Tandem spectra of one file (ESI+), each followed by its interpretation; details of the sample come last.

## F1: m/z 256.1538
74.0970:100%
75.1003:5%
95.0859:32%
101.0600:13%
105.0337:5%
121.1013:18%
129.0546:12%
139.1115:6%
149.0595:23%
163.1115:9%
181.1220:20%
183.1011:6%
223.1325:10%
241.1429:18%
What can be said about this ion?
Losses from the precursor: C2H5NO2 to 181.1220. Ion formula probably C13H22NO4+. Class: Benzene and substituted derivatives. Confidence 0.84. RT 3.2 min.

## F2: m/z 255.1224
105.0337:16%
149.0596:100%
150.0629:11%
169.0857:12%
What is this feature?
[M+H]+ of C13H18O5, probably 2-[2-(2-hydroxyethoxy)ethoxy]ethyl benzoate, O=C(OCCOCCOCCO)c1ccccc1. Class: Benzene and substituted derivatives. Confidence 0.78. RT 3.3 min.
Possible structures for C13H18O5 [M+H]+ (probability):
2-[2-(2-hydroxyethoxy)ethoxy]ethyl benzoate, O=C(OCCOCCOCCO)c1ccccc1, p=0.78
other, p=0.22

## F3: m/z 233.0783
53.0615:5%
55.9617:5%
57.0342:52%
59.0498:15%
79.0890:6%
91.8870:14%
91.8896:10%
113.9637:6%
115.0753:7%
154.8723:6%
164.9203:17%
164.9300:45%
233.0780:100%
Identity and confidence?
The ion is C11H14NaO4+. A better scan would help confirm this. RT 3.4 min.

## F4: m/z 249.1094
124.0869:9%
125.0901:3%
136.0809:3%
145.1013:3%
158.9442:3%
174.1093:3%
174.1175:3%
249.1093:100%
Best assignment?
Ion formula probably C12H18NaO4+. A better scan would help confirm this. RT 3.5 min.

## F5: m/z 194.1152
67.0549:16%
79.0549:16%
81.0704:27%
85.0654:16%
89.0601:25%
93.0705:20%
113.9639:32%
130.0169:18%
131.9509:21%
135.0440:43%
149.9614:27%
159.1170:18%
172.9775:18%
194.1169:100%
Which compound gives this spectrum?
By mass alone: 89.0601 C4H9O2+. Possible markers: 89.0601 (polyethylene glycol unit). RT 3.5 min.

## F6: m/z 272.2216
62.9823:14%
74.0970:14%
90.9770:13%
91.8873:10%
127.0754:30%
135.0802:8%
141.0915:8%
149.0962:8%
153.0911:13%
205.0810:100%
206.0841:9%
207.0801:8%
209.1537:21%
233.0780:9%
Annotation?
Ion formula probably C15H30NO3+. Much of the strong signal is not assigned to this ion. RT 3.3 min.

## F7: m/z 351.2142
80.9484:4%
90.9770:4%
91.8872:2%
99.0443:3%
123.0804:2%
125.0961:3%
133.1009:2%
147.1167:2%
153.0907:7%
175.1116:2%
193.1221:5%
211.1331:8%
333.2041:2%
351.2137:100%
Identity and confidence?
Losses from the precursor: H2O to 333.2041. Ion formula probably C18H32NaO5+. This ion alone may not settle the call. Confidence 0.78. RT 3.6 min.

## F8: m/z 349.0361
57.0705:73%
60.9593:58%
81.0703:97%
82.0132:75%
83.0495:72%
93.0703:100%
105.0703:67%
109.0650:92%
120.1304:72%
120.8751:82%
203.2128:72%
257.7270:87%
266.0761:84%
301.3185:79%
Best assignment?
[M+K]+ of C12H14N4O4S, probably Sulfadimethoxine, COc1cc(NS(=O)(=O)c2ccc(N)cc2)nc(OC)n1. Class: Benzene and substituted derivatives. This ion alone may not settle the call. Confidence 0.73. RT 3.4 min.

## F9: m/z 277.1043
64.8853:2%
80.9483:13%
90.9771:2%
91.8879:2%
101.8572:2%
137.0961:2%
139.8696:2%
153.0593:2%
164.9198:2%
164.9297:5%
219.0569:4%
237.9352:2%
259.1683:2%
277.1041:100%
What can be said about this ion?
Ion formula probably C13H18NaO5+. This ion alone may not settle the call. RT 3.3 min.

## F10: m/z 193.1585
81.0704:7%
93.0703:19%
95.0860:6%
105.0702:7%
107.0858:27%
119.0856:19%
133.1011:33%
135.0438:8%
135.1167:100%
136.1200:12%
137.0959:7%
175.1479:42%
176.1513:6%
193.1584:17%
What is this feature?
Losses from the precursor: H2O to 175.1479. C13H21O+; most likely C13H20O as [M+H]+. No structure assigned. Confidence 0.79. RT 3.7 min.
Possible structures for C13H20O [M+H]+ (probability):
Ionone, CC(=O)C=CC1C(C)=CCCC1(C)C, p=0.10
1-(3-methyl-6-prop-1-en-2-ylcyclohex-2-en-1-yl)propan-2-one, C=C(C)C1CCC(C)=CC1CC(C)=O, p=0.05
pseudoionone, CC(=O)C=CC=C(C)CCC=C(C)C, p=0.04
other, p=0.81

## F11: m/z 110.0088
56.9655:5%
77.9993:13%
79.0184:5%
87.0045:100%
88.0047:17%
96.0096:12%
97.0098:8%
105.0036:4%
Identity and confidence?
Likely magnesium adduct ion: MgC3H4NO2+. Confidence 0.94. RT 3.4 min.

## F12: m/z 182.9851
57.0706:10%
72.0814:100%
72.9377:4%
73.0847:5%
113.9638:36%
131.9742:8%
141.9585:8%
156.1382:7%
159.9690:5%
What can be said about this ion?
Likely iron adduct ion: FeC5H7N2O2+. Confidence 0.82. RT 3.1 min.

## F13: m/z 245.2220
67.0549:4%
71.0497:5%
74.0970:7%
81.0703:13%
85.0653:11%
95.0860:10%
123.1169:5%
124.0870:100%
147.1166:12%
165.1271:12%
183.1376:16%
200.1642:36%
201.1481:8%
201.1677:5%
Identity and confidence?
Losses from the precursor: C2H7N to 200.1642. By mass alone: 123.1169 C9H15+, 85.0653 C5H9O+. RT 3.5 min.

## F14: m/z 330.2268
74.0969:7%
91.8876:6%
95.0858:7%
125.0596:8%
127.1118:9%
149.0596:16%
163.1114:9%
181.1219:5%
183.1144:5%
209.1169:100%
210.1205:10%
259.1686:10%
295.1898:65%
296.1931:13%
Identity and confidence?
Losses from the precursor: H2O + NH3 to 295.1898. C17H32NO5+; most likely C17H28O5 as [M+NH4]+. No structure assigned. Much of the strong signal is not assigned to this ion. RT 3.6 min.

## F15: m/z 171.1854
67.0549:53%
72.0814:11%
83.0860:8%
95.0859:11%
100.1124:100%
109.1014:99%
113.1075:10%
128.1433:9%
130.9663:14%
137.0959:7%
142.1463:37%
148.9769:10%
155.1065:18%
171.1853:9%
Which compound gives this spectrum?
C10H23N2+; most likely C10H22N2 as [M+H]+. No structure assigned. Confidence 0.84. RT 3.4 min.

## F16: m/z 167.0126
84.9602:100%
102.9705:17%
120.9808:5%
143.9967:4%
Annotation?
Likely inorganic or metal-containing ion. Confidence 0.80. RT 3.5 min.

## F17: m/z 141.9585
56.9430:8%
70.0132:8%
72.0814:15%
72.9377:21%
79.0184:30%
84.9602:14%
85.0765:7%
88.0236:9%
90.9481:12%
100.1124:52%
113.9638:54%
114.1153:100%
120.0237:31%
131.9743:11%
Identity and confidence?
Likely iron adduct ion: FeC3H4NO2+. Confidence 0.97. RT 3.3 min.

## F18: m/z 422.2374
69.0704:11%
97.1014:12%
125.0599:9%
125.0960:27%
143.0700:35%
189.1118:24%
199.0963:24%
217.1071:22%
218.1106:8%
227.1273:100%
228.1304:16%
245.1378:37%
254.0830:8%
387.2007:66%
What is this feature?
Losses from the precursor: H2O + NH3 to 387.2007. Ion formula probably C19H36NO9+. RT 3.7 min.

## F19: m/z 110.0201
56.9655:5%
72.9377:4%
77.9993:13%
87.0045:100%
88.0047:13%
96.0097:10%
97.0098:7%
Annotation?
Likely magnesium adduct ion: MgC2H4N3O+. A better scan would help confirm this. Confidence 0.89. RT 3.2 min.

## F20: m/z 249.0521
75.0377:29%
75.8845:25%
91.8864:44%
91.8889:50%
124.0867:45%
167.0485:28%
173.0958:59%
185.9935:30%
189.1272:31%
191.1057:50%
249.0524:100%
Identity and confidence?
Ion formula probably C14H10NaO3+. A better scan would help confirm this. Much of the strong signal is not assigned to this ion. RT 3.2 min.

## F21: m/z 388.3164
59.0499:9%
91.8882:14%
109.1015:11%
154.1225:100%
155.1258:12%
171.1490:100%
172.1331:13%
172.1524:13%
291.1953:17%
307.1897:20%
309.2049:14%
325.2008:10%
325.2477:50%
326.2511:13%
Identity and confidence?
By mass alone: 172.1331 C9H18NO2+, 171.1490 C9H19N2O+, 154.1225 C9H16NO+, 109.1015 C8H13+. RT 3.3 min.

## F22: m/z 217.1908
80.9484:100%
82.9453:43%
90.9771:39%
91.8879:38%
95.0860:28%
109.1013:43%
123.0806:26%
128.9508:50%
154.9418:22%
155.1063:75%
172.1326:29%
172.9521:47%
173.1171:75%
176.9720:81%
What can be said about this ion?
Losses from the precursor: C2H7N to 172.1326. The ion is C11H25N2O2+. This ion alone may not settle the call. Much of the strong signal is not assigned to this ion. RT 3.1 min.

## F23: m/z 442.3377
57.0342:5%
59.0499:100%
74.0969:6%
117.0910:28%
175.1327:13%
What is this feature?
[M+NH4]+ of C21H44O8, probably PPG (7), CC(O)COC(C)COC(C)COC(C)COC(C)COC(C)COC(C)CO. Class: Organooxygen compounds. Confidence 0.84. RT 3.7 min.
Possible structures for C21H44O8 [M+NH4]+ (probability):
PPG (7), CC(O)COC(C)COC(C)COC(C)COC(C)COC(C)COC(C)CO, p=0.84
CC(O)COCC(C)OCC(C)OCC(C)OCC(C)OCC(C)OCC(C)O, p=0.03
other, p=0.13

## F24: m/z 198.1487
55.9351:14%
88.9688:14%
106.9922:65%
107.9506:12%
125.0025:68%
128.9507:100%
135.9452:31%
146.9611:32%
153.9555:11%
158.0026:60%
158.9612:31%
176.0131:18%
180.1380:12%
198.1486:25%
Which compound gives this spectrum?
Losses from the precursor: H2O to 180.1380. Ion formula probably C11H20NO2+. A better scan would help confirm this. Much of the strong signal is not assigned to this ion. RT 3.1 min.

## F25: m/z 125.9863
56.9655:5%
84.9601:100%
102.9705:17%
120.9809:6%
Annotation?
Likely calcium adduct ion: CaC3H4NO2+. Confidence 0.65. RT 3.4 min.

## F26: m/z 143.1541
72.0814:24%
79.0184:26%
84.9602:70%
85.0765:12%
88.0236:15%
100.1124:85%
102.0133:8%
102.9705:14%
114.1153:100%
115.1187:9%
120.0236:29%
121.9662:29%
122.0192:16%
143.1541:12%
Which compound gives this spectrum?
C8H19N2+; most likely C8H18N2 as [M+H]+. No structure assigned. Confidence 0.73. RT 3.6 min.

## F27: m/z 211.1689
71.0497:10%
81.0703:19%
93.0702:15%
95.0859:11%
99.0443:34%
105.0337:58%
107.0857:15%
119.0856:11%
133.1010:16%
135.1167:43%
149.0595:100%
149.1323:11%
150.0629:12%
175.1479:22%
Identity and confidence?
Losses from the precursor: 2 H2O to 175.1479. C13H23O2+; most likely C13H22O2 as [M+H]+. No structure assigned. Confidence 0.96. RT 3.7 min.

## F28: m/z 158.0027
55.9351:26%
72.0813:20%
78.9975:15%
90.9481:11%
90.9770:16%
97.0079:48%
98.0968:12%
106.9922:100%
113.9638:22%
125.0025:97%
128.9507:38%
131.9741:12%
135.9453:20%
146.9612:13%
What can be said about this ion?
Unassigned. RT 3.6 min.

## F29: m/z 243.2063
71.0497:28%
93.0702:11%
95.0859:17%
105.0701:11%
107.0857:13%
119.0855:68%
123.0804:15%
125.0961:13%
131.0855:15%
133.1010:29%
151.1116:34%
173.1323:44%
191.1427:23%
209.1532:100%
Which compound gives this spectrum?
Ion formula probably C13H27N2O2+. This spectrum alone may not be enough to confirm it. Confidence 0.80. RT 3.3 min.

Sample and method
Sample origin: Homo sapiens
Instrument: Q Exactive
Study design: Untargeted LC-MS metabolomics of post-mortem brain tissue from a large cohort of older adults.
Material: brain tissue
Title: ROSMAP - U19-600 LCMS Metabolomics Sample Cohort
Tags: brain
